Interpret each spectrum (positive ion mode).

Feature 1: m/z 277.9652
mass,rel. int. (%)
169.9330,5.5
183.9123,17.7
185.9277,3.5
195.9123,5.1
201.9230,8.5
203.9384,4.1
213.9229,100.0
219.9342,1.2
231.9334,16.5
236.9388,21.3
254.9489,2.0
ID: Reads as inorganic or metal-containing ion. (p = 0.80). tR 6.9 min.

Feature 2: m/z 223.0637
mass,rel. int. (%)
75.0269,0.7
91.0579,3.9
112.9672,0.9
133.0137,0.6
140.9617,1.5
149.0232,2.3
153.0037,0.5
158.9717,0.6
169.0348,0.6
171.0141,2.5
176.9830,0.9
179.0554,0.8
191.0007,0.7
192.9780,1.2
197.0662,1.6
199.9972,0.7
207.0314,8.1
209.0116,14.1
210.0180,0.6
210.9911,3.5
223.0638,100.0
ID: Reads as chromium adduct ion (CrC7H18NO2Na+). (p = 0.59). tR 7.3 min.

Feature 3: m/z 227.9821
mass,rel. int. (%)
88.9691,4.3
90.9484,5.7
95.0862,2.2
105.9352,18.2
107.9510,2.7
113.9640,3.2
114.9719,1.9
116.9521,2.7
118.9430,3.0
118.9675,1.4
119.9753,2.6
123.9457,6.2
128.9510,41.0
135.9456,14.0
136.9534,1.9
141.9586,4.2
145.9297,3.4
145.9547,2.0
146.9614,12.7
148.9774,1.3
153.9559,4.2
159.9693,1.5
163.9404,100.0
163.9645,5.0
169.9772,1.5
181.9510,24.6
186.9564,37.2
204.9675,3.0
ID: Reads as inorganic or metal-containing ion. (p = 0.80). tR 7.6 min.

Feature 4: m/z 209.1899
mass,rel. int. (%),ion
81.0703,5.2,C6H9+
83.0862,15.0,C6H11+
84.9601,4.7,
85.1017,7.8,C6H13+
93.0705,7.4,C7H9+
95.0861,39.2,C7H11+
97.0655,7.8,C6H9O+
97.1017,3.6,C7H13+
107.0860,15.9,C8H11+
109.1016,17.9,C8H13+
111.0809,9.0,C7H11O+ (loss of C7H14)
117.9599,40.2,
121.1015,10.7,C9H13+ (loss of C5H12O)
123.1167,4.8,C9H15+ (loss of C5H10O)
125.0964,33.6,C8H13O+ (loss of C6H12)
126.9562,3.6,
126.9721,5.5,
135.1171,32.4,C10H15+ (loss of C4H10O)
135.9701,7.0,
139.1119,4.3,C9H15O+ (loss of C5H10)
149.1326,3.8,C11H17+ (loss of C3H8O)
151.1481,5.2,C11H19+ (loss of C3H6O)
153.1276,83.4,C10H17O+ (loss of C4H8)
167.1431,14.0,C11H19O+ (loss of C3H6)
167.9861,4.8,
185.9969,4.2,
191.1794,8.7,C14H23+ (loss of H2O)
209.1900,100.0,precursor
ID: Composition C14H25O+; not identified further. (p = 1.00). tR 7.6 min.
Structure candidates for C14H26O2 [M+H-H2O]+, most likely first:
2,4,7,9-Tetramethyl-5-decyne-4,7-diol, CC(C)CC(C)(O)C#CC(C)(O)CC(C)C 0.30
none of these 0.70

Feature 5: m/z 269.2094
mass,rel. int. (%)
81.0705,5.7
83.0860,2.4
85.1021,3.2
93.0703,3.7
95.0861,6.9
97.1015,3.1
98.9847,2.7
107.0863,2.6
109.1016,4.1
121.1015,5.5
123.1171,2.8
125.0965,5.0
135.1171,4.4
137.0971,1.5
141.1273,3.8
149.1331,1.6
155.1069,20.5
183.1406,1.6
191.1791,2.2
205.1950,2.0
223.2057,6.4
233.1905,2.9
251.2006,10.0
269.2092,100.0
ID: Low-mass fragments fit 155.1069 C9H15O2+, 141.1273 C9H17O+, 135.1171 C10H15+, 123.1171 C9H15+. No formula scored well. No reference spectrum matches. tR 8.0 min.

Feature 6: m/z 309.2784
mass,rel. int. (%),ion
80.9486,10.0,
81.0709,5.1,C6H9+
83.0862,10.7,C6H11+
95.0860,7.5,C7H11+
97.1021,3.8,C7H13+
309.2786,100.0,precursor
ID: Ion C20H37O2+, likely [M+H]+ of C20H36O2; structure open. (p = 0.77). tR 8.9 min.

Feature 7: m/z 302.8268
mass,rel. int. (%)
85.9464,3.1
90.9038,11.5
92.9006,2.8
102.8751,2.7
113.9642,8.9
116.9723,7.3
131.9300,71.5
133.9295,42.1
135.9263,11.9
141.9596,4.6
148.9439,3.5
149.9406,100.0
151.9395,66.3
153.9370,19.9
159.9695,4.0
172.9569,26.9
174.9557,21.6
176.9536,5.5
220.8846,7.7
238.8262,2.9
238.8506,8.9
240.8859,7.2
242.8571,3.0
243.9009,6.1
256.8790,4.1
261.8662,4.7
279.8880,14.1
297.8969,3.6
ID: Reads as inorganic or metal-containing ion. (p = 0.65). tR 10.2 min.

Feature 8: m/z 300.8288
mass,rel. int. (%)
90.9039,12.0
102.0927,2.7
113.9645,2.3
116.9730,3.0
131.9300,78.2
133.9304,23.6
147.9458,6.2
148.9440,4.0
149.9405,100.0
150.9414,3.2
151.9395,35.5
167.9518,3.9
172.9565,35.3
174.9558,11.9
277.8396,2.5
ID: Reads as inorganic or metal-containing ion. (p = 0.80). tR 10.2 min.

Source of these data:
MS platform: Q Exactive
This injection: run type: standard; dose: 100 uM iron; material: siderophore standard mixture
Title: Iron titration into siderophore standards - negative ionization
